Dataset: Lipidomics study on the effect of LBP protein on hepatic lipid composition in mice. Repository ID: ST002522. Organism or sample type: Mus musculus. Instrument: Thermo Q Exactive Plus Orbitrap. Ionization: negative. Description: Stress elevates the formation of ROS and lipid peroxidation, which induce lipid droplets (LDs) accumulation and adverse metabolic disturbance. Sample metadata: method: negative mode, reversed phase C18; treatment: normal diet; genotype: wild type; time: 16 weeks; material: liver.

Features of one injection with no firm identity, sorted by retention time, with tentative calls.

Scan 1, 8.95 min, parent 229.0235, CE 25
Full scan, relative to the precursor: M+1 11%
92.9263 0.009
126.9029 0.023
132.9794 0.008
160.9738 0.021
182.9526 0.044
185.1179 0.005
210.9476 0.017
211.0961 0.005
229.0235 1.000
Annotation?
Likely inorganic or metal-containing ion.

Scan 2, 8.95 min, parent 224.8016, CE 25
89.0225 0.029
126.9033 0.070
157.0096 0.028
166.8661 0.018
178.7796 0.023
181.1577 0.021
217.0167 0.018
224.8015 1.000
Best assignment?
Likely inorganic or metal-containing ion. This scan alone may not settle the call.

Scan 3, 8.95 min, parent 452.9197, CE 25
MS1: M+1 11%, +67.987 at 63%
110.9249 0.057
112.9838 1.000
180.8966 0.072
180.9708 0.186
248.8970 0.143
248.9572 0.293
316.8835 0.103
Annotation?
Likely inorganic or metal-containing ion.
